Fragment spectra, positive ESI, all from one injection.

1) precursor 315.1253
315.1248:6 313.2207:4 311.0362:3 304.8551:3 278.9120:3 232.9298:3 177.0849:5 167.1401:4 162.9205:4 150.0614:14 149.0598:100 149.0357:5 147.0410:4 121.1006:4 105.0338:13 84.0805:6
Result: Likely Diethylene glycol dibenzoate, O=C(OCCOCCOC(=O)c1ccccc1)c1ccccc1 (C18H18O5, [M+H]+). tR 57 s.
Possible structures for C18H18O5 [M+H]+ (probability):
  Diethylene glycol dibenzoate, O=C(OCCOCCOC(=O)c1ccccc1)c1ccccc1 85%
  not listed 15%
Assigned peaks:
  m/z 315.1248 precursor
  m/z 149.0598 C9H9O2+ (*CCOC(=O)c1ccccc1)
  m/z 121.1006 C9H13+
  m/z 105.0338 C7H5O+ benzoyl

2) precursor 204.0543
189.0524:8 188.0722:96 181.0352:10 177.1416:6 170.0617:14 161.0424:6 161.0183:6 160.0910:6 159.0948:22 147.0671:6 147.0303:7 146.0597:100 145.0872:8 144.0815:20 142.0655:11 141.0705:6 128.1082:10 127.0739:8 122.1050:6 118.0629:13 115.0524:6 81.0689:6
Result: Reads as calcium adduct ion (CaC6H14NO4+). tR 63 s.

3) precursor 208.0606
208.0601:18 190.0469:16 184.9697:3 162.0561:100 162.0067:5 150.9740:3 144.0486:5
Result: Likely formula C10H9NO4 ([M+H]+, ion C10H10NO4+). This scan alone may not settle the call. tR 87 s.
Assigned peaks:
  m/z 208.0601 precursor
  m/z 162.0561 C9H8NO2+ (loss of CH2O2)

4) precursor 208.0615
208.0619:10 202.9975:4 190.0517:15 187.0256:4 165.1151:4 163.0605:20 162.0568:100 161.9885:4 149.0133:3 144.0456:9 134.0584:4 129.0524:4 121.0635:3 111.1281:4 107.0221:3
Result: Ion formula C10H10NO4+; adduct and structure open. This scan alone may not settle the call. tR 88 s.

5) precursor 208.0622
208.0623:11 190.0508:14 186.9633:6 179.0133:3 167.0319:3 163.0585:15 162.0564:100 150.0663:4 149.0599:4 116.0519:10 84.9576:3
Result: Ion formula C10H10NO4+; adduct and structure open. This scan alone may not settle the call. tR 93 s.

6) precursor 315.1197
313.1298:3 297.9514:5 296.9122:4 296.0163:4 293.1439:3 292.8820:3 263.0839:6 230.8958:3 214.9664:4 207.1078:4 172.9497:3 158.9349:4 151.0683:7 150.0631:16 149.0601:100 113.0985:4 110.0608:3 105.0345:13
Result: Ranked ion formulas (unconfirmed): C13H19N2O7+ (41% of fragment height). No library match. tR 102 s.

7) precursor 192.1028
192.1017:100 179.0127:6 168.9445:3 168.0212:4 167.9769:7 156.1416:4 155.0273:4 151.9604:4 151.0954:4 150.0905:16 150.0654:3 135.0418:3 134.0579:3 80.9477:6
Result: Ion formula probably C11H14NO2+. tR 122 s.

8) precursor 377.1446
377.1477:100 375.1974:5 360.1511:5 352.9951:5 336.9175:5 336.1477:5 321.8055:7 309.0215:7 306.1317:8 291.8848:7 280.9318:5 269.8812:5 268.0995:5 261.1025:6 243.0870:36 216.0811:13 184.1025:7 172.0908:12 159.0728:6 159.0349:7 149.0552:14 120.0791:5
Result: Ion formula probably C17H21N4O6+. This scan alone may not settle the call. tR 137 s.

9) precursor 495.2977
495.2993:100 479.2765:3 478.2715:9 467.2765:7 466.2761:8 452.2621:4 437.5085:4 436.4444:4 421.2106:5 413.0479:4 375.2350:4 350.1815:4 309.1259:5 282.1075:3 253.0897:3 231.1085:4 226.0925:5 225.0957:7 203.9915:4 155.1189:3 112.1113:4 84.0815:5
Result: Ion formula probably C28H39N4O4+. This scan alone may not settle the call. tR 140 s.

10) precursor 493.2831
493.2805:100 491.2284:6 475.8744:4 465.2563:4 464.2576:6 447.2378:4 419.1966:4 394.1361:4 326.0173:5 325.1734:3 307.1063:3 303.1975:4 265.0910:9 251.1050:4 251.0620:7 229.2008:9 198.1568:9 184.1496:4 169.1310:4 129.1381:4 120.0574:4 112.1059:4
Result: Ion formula C28H37N4O4+; adduct and structure open. This scan alone may not settle the call. tR 147 s.

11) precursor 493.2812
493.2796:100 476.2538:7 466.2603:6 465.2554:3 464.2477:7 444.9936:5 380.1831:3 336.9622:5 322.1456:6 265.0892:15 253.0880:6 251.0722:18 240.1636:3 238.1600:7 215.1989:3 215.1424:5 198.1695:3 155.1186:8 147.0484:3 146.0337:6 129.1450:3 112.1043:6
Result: Tentatively O=C1C2c3cc(ccc3OC2c2ccc(O)cc2)C2CC(O)=NCCCN1CCCCNCCCN2 or a related isomer (C28H36N4O4, [M+H]+). This scan alone may not settle the call. tR 148 s.
Possible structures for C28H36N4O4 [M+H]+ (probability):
  O=C1C2c3cc(ccc3OC2c2ccc(O)cc2)C2CC(O)=NCCCN1CCCCNCCCN2 38%
  O=C1CC2NCCCNCCCCN(CCCN1)C(=O)C1c3c(cccc32)OC1c1ccc(O)cc1 11%
  O=C1CC2NCCCNCCCCN(CCCN1)C(=O)C=Cc1ccc(O)c(c1)Oc1ccc2cc1 5%
  not listed 46%
Assigned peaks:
  m/z 493.2796 precursor
  m/z 476.2538 C28H34N3O4+ (loss of NH3)
  m/z 380.1831 C23H26NO4+
  m/z 322.1456 C20H20NO3+
  m/z 251.0722 C16H11O3+
  m/z 238.1600 C17H20N+
  m/z 215.1424 C15H19O+
  m/z 155.1186 C8H15N2O+

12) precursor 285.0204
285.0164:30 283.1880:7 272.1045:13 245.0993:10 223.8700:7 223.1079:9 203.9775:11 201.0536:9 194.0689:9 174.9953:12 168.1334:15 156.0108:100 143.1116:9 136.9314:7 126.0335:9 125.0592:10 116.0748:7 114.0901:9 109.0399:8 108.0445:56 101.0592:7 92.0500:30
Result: Tentatively Sulfachloropyridazine, Nc1ccc(S(=O)(=O)Nc2ccc(Cl)nn2)cc1 (C10H9ClN4O2S, [M+H]+). tR 150 s.
Possible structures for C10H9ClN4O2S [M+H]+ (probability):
  Sulfachloropyridazine, Nc1ccc(S(=O)(=O)Nc2ccc(Cl)nn2)cc1 56%
  Sulfaclozine, Nc1ccc(S(=O)(=O)Nc2cncc(Cl)n2)cc1 30%
  sulfachlorpyrazine, Nc1ccc(S(=O)(=O)Nc2cnc(Cl)cn2)cc1 4%
  4-amino-N-(3-chloropyrazin-2-yl)benzenesulfonamide, Nc1ccc(S(=O)(=O)Nc2nccnc2Cl)cc1 3%
  not listed 7%
Assigned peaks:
  m/z 156.0108 C6H6NO2S+
  m/z 109.0399 C5H5N2O+
  m/z 108.0445 C6H6NO+
  m/z 92.0500 C6H6N+

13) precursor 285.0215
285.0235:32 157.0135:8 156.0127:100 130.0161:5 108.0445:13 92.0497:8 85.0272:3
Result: Likely Sulfachloropyridazine, Nc1ccc(S(=O)(=O)Nc2ccc(Cl)nn2)cc1 (C10H9ClN4O2S, [M+H]+). tR 150 s.
Possible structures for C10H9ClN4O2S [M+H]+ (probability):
  Sulfachloropyridazine, Nc1ccc(S(=O)(=O)Nc2ccc(Cl)nn2)cc1 87%
  Sulfaclozine, Nc1ccc(S(=O)(=O)Nc2cncc(Cl)n2)cc1 4%
  not listed 9%
Assigned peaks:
  m/z 285.0235 precursor
  m/z 156.0127 C6H6NO2S+ (*S(=O)(=O)c1ccc(N)cc1)
  m/z 130.0161 C4H5ClN3+ (*Nc1ccc(Cl)nn1)
  m/z 108.0445 C6H6NO+
  m/z 92.0497 C6H6N+ (*c1ccc(N)cc1)

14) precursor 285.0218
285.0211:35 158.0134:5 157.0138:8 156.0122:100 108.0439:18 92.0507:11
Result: Likely Sulfachloropyridazine, Nc1ccc(S(=O)(=O)Nc2ccc(Cl)nn2)cc1 (C10H9ClN4O2S, [M+H]+). tR 151 s.
Possible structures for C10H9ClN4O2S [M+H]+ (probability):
  Sulfachloropyridazine, Nc1ccc(S(=O)(=O)Nc2ccc(Cl)nn2)cc1 88%
  Sulfaclozine, Nc1ccc(S(=O)(=O)Nc2cncc(Cl)n2)cc1 4%
  not listed 8%
Assigned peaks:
  m/z 285.0211 precursor
  m/z 156.0122 C6H6NO2S+ (*S(=O)(=O)c1ccc(N)cc1)
  m/z 108.0439 C6H6NO+
  m/z 92.0507 C6H6N+ (*c1ccc(N)cc1)

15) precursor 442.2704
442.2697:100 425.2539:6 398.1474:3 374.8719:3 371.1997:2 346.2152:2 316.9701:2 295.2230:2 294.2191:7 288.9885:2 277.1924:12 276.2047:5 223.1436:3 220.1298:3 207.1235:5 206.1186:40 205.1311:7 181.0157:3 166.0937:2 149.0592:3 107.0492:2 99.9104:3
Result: Ion formula probably C25H36N3O4+. tR 155 s.
Assigned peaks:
  m/z 442.2697 precursor
  m/z 277.1924 C16H25N2O2+
  m/z 223.1436 C12H19N2O2+
  m/z 220.1298 C8H18N3O4+
  m/z 206.1186 C12H16NO2+
  m/z 149.0592 C9H9O2+
  m/z 107.0492 C7H7O+

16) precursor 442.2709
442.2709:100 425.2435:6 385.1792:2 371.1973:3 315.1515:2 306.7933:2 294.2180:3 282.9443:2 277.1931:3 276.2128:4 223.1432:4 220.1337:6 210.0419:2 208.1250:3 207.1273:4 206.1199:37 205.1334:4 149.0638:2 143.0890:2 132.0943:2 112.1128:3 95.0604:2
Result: Ion formula probably C25H36N3O4+. tR 155 s.

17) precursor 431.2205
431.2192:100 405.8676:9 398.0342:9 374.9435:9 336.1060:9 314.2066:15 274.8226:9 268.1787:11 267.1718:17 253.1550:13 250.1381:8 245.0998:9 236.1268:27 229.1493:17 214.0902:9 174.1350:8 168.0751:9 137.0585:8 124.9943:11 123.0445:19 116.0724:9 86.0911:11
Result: Ion formula probably C23H31N2O6+. This scan alone may not settle the call. tR 169 s.

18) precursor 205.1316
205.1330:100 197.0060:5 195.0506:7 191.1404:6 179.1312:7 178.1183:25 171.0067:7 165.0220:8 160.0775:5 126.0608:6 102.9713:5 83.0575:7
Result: Ion formula C10H18N2NaO+; adduct and structure open. This scan alone may not settle the call. tR 179 s.

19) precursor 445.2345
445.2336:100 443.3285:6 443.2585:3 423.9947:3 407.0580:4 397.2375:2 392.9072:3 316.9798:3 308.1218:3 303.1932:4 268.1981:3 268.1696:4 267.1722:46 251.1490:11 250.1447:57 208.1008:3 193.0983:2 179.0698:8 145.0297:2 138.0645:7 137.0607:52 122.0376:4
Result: Tentatively JBIR-94, COc1cc(CCC(=O)NCCCCNC(=O)CCc2ccc(O)c(OC)c2)ccc1O (C24H32N2O6, [M+H]+). tR 186 s.
Possible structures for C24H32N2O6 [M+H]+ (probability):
  JBIR-94, COc1cc(CCC(=O)NCCCCNC(=O)CCc2ccc(O)c(OC)c2)ccc1O 58%
  COc1ccc(CCC(=O)NCCCCNC(=O)CCc2ccc(OC)c(O)c2)cc1O (in silico) 3%
  not listed 39%
Assigned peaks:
  m/z 445.2336 precursor
  m/z 268.1696 C18H22NO+
  m/z 267.1722 C14H23N2O3+
  m/z 250.1447 C14H20NO3+
  m/z 179.0698 C10H11O3+
  m/z 137.0607 C8H9O2+

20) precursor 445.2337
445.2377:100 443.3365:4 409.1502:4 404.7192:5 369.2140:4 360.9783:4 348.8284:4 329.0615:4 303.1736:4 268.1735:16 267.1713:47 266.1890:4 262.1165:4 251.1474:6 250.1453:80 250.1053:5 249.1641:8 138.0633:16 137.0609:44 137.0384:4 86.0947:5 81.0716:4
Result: Ranked ion formulas (unconfirmed): C24H33N2O6+ (73% of fragment height). Assuming C24H33N2O6+: main product ions: 303.1736 C22H23O+, 267.1713 C14H23N2O3+, 266.1890 C19H24N+, 250.1453 C14H20NO3+, 249.1641 C19H21+, 137.0609 C8H9O2+. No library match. tR 187 s.

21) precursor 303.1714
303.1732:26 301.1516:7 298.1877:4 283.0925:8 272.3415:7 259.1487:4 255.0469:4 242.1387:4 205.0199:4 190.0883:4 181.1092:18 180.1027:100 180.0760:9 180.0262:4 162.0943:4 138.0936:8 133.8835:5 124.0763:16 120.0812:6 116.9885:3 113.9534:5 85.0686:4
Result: Ion formula probably C17H23N2O3+. tR 193 s.
Assigned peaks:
  m/z 303.1732 precursor
  m/z 180.1027 C10H14NO2+
  m/z 124.0763 C7H10NO+
  m/z 120.0812 C8H10N+

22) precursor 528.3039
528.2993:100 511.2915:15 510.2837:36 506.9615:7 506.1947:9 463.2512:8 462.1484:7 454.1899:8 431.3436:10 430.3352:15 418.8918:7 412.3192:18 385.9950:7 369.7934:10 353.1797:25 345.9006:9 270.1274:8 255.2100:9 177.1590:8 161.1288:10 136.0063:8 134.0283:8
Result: Ion formula probably C27H46NO7S+. This scan alone may not settle the call. tR 194 s.

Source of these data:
Organism: Homo sapiens
MS platform: impact
Run details: material: feces; clinical group: healthy; time: day 24; method: C18 reverse phase, ESI positive, Maxis Impact HD; extract: ethanol-water (9:1)
Project: Malawi Legume Study
Keywords: Stool, metabolomics
